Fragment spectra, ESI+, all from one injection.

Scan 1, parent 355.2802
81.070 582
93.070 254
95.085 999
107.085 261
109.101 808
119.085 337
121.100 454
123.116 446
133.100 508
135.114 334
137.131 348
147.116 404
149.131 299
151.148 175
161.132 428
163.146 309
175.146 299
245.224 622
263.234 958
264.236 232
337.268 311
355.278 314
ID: Small ions: 109.101 C8H13+, 95.085 C7H11+, 93.070 C7H9+, 81.070 C6H9+. Formula: undetermined. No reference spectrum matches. Observed at 8.1 min.

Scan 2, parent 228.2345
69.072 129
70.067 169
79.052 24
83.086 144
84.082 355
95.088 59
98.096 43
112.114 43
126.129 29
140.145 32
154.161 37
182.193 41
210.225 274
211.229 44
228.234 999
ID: Precursor loses H2O to 210.225, C2H6O to 182.193. Small ions: 126.129 C8H16N+, 83.086 C6H11+. Formula: undetermined. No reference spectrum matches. Observed at 8.5 min.

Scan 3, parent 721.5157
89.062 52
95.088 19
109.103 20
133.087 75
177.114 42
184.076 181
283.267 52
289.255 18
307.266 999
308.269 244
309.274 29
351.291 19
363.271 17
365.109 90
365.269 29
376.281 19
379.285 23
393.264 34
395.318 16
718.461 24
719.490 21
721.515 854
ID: Tentative composition C40H75NaO7P+. Another ion of the same compound would help confirm this. Observed at 8.5 min.

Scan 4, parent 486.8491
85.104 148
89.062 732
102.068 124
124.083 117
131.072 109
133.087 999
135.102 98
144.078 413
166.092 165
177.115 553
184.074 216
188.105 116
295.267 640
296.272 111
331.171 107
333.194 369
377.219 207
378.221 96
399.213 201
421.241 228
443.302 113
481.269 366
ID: Small ions: 135.102 C6H15O3+, 133.087 C6H13O3+. Formula: undetermined. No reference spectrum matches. Observed at 8.7 min.

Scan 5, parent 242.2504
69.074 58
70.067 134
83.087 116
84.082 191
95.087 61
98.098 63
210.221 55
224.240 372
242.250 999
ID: Precursor loses H2O to 224.240. Formula: undetermined. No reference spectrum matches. Observed at 8.9 min.

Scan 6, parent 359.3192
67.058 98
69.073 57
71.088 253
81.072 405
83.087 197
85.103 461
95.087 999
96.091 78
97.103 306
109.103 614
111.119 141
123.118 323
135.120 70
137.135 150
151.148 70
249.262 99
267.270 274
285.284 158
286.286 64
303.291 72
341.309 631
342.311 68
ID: Precursor loses H2O to 341.309. Small ions: 123.118 C9H15+. Formula: undetermined. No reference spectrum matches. Observed at 9.1 min.

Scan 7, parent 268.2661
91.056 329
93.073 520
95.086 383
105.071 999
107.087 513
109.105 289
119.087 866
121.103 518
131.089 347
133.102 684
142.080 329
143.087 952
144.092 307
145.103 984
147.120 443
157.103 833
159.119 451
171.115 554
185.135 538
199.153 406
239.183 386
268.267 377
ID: Formula: undetermined. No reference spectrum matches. Observed at 9.3 min.

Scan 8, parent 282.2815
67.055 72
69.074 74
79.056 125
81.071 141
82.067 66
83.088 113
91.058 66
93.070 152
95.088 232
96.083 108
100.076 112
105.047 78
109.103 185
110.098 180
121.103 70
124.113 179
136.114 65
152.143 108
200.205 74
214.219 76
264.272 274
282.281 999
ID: Precursor loses H2O to 264.272, C5H8 to 214.219. Small ions: 124.113 C8H14N+, 81.071 C6H9+, 67.055 C5H7+. Formula: undetermined. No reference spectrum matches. Observed at 9.3 min.

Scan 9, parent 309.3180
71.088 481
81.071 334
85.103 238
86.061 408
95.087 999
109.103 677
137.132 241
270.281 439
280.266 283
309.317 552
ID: Small ions: 95.087 C7H11+, 86.061 C4H8NO+. Formula: undetermined. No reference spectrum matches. Observed at 9.5 min.

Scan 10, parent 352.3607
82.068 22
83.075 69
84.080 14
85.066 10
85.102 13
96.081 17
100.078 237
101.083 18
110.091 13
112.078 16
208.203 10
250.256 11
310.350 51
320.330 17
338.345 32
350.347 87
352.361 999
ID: Small ions: 96.081 C6H10N+, 85.102 C6H13+. Formula: undetermined. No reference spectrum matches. Observed at 9.9 min.

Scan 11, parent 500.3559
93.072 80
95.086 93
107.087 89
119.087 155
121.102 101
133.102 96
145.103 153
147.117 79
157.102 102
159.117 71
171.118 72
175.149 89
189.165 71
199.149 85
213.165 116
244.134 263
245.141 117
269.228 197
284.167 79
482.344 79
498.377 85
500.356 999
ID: Small ions: 171.118 C13H15+, 159.117 C12H15+, 157.102 C12H13+, 147.117 C11H15+, 133.102 C10H13+, 121.102 C9H13+, 119.087 C9H11+, 107.087 C8H11+, 95.086 C7H11+. Formula: undetermined. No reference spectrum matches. Observed at 10.1 min.

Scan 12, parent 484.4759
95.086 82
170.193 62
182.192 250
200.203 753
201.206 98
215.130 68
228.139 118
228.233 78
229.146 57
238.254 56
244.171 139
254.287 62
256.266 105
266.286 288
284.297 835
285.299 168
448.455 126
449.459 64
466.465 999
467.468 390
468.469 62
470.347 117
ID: Tentatively the lipid Cer 30:0;O2 (C30H61NO3, [M+H]+). Estimated probability 0.58. Observed at 10.4 min.
Annotated peaks: 95.086 C7H11+ | 182.192 C12H24N+ | 200.203 C12H26NO+ | 228.233 C14H30NO+ | 238.254 C16H32N+ | 256.266 C16H34NO+ | 266.286 C18H36N+ | 284.297 C18H38NO+ | 448.455 C30H58NO+ (loss of 2 H2O) | 466.465 C30H60NO2+ (loss of H2O)

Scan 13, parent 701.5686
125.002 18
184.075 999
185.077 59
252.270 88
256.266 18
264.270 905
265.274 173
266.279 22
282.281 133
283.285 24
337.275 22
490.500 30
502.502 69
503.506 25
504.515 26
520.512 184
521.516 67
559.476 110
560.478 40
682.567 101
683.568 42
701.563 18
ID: Candidate ion formulas, none certain: C39H77N2O8+ (score 0.29, explains 78%). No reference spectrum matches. Observed at 10.5 min.

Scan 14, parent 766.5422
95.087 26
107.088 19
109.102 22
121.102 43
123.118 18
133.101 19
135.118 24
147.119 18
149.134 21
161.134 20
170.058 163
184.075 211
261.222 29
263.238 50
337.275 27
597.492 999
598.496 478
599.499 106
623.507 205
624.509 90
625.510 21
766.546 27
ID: Likely formula C43H76NO8P ([M+H]+, ion C43H77NO8P+). Likely class: Glycerophospholipids. Estimated probability 0.94. Observed at 10.5 min.
Annotated peaks: 121.102 C9H13+ | 170.058 C4H13NO4P+ | 184.075 C5H15NO4P+ | 263.238 C18H31O+ | 597.492 C39H65O4+ | 623.507 C41H67O4+
Chance of each structure for C43H76NO8P [M+H]+: 18% CCC=CCC=CCC=CCC=CCCCCC(=O)OC(COC(=O)CCCCCCCCCC=CCCCCCC)COP(=O)(O)OCCN(C)C | 82% something else

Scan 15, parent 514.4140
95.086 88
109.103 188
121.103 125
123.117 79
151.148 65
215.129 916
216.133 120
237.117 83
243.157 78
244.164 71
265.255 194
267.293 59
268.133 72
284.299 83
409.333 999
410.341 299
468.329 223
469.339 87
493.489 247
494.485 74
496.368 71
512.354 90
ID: Small ions: 151.148 C11H19+, 123.117 C9H15+, 95.086 C7H11+. Formula: undetermined. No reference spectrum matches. Observed at 10.5 min.

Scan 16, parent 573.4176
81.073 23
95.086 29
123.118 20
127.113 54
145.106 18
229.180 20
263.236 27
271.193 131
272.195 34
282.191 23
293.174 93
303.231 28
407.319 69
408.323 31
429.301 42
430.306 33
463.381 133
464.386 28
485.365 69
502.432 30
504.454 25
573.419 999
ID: Small ions: 123.118 C9H15+, 95.086 C7H11+. Formula: undetermined. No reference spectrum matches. Observed at 10.9 min.

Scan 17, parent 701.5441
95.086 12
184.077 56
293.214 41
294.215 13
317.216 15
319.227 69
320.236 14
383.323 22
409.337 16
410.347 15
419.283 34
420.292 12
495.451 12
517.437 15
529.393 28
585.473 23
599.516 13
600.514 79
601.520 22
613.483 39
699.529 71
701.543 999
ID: Small ions: 95.086 C7H11+. Formula: undetermined. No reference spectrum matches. Observed at 11.6 min.

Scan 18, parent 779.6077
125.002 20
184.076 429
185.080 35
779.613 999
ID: Tentatively the lipid SM 40:5;O2 (C45H83N2O6P, [M+H]+). Estimated probability 0.65. Observed at 12.1 min.
Annotated peaks: 184.076 C12H10NO+ | 779.613 C45H84N2O6P+ (precursor)

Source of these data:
Source given for the study: food metagenome
Mass spectrometer: maXis
Food category: food_source_plant
Method: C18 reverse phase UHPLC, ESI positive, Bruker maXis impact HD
Extract: ethanol-water (9:1)
Setting: liquid
Material: Infant_formula_NFS
Data set: GFOP - Food - Beverage - Data set 1
Tags: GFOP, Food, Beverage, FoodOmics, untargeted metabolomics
